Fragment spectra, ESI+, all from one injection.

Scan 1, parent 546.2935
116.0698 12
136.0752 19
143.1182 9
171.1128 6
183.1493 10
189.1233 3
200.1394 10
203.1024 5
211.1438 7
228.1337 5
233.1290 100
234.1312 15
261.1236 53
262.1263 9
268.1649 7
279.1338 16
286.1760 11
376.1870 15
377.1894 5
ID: [M+H]+ of C27H39N5O7; a weak lead is CC(N)C(=O)NC(C(=O)N1CCCC1C(=O)NC(Cc1ccc(O)cc1)C(=O)N1CCCC1C(=O)O)C(C)C or something close to it. Class: Polypeptides. It comes off at 187 s.
Assigned peaks: 116.0698: C5H10NO2+; 136.0752: C8H10NO+; 143.1182: C7H15N2O+; 171.1128: C8H15N2O2+; 183.1493: C10H19N2O+; 200.1394: C9H18N3O2+; 203.1024: C8H15N2O4+; 211.1438: C11H19N2O2+; 228.1337: C10H18N3O3+; 233.1290: C13H17N2O2+; 261.1236: C14H17N2O3+; 279.1338: C14H19N2O4+; 286.1760: C13H24N3O4+
Possible structures for C27H39N5O7 [M+H]+ (probability): CC(N)C(=O)NC(C(=O)N1CCCC1C(=O)NC(Cc1ccc(O)cc1)C(=O)N1CCCC1C(=O)O)C(C)C: 0.62; other: 0.38

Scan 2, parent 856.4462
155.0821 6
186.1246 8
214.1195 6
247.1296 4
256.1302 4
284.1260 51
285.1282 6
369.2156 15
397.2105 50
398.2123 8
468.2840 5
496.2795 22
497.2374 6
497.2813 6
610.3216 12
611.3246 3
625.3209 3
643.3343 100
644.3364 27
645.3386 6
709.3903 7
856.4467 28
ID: Ion C37H62N9O14+, likely [M+H]+ of C37H61N9O14; structure open. This scan alone may not settle the call. It comes off at 189 s.
Assigned peaks: 155.0821: C7H11N2O2+; 186.1246: C8H16N3O2+; 214.1195: C9H16N3O3+; 856.4467: precursor

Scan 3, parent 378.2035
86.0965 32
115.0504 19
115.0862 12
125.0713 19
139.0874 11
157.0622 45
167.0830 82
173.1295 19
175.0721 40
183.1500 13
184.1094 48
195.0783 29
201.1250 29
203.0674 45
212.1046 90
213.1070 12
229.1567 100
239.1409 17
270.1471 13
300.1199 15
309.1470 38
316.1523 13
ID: Candidate ion formulas, none certain: C19H28N3O5+ (score 0.09, explains 97%). Fragments with one fitting formula: 115.0862 C5H11N2O+, 86.0965 C5H12N+. Often a marker: 86.0965 (leucine or isoleucine immonium); isomers are possible. It comes off at 201 s.

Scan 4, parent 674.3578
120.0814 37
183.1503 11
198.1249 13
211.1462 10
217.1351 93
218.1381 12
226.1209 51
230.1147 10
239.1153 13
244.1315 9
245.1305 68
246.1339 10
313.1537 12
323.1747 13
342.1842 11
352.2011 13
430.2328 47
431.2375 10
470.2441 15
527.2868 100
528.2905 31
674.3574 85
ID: [M+H]+ of C32H47N7O9; probably CC(C)C(NC(=O)C(CO)NC(=O)C(CCC(N)=O)NC(=O)C1CCCN1C(=O)C1CCCN1C(=O)C(N)Cc1ccccc1)C(=O)O or a near isomer. Class: Polypeptides. It comes off at 204 s.
Assigned peaks: 120.0814: C8H10N+; 183.1503: C10H19N2O+; 198.1249: C9H16N3O2+; 217.1351: C13H17N2O+; 674.3574: precursor
Possible structures for C32H47N7O9 [M+H]+ (probability): CC(C)C(NC(=O)C(CO)NC(=O)C(CCC(N)=O)NC(=O)C1CCCN1C(=O)C1CCCN1C(=O)C(N)Cc1ccccc1)C(=O)O: 0.73; other: 0.27

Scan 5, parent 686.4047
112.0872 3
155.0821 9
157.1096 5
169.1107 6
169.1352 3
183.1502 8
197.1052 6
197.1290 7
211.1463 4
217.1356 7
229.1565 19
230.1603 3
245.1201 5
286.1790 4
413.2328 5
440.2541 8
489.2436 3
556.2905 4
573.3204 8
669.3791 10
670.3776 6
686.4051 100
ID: [M+H]+ of C33H51N9O7; a weak lead is CCC(C)C(NC(=O)C1CCCN1C(=O)C(Cc1ccccc1)NC(=O)C1CCCN1C(=O)CNC(=O)C(N)CCCNC(=N)N)C(=O)O or something close to it. Class: Polypeptides. This scan alone may not settle the call. It comes off at 212 s.
Assigned peaks: 112.0872: C5H10N3+; 155.0821: C7H11N2O2+; 157.1096: C6H13N4O+; 169.1352: C9H17N2O+; 183.1502: C10H19N2O+; 197.1290: C10H17N2O2+; 217.1356: C13H17N2O+; 489.2436: C23H33N6O6+ loss of C10H19N3O; 669.3791: C33H49N8O7+ loss of NH3; 686.4051: precursor
Possible structures for C33H51N9O7 [M+H]+ (probability): CCC(C)C(NC(=O)C1CCCN1C(=O)C(Cc1ccccc1)NC(=O)C1CCCN1C(=O)CNC(=O)C(N)CCCNC(=N)N)C(=O)O: 0.64; other: 0.36

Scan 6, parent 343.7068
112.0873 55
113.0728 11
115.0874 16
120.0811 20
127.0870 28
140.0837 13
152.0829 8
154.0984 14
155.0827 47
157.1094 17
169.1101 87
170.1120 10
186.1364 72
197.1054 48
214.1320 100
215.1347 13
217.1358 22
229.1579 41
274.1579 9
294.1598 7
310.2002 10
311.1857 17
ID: Fragments with one fitting formula: 115.0874 C5H11N2O+, 113.0728 C5H9N2O+. It comes off at 213 s.

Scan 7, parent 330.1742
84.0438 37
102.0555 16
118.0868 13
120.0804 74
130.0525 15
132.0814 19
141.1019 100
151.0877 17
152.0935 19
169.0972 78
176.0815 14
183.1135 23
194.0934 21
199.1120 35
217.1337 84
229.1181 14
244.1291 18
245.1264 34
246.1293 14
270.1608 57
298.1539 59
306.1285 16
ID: Fragments with one fitting formula: 118.0868 C5H12NO2+, 102.0555 C4H8NO2+. It comes off at 215 s.

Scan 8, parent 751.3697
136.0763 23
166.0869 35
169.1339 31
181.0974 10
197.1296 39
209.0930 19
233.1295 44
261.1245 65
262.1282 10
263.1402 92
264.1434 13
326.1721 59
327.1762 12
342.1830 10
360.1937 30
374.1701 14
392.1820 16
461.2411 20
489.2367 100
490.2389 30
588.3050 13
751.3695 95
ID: [M+H]+ of C38H50N6O10; probably CC(C)C(NC(=O)C1CCCN1C(=O)C(N)Cc1ccc(O)cc1)C(=O)NC(CCC(=O)O)C(=O)N1CCCC1C(=O)NC(Cc1ccccc1)C(=O)O or a near isomer. Class: Carboxylic acids and derivatives. It comes off at 220 s.
Assigned peaks: 136.0763: C8H10NO+; 166.0869: C9H12NO2+; 169.1339: C9H17N2O+; 181.0974: C9H13N2O2+; 197.1296: C10H17N2O2+; 209.0930: C10H13N2O3+; 233.1295: C13H17N2O2+; 751.3695: precursor
Possible structures for C38H50N6O10 [M+H]+ (probability): CC(C)C(NC(=O)C1CCCN1C(=O)C(N)Cc1ccc(O)cc1)C(=O)NC(CCC(=O)O)C(=O)N1CCCC1C(=O)NC(Cc1ccccc1)C(=O)O: 0.78; other: 0.22

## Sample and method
Source given for the study: environmental samples
MS platform: maXis
Preparation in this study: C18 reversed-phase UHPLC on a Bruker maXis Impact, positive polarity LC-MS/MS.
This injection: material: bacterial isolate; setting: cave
Title: Cave Bacteria Metabolic Profiling
Accession: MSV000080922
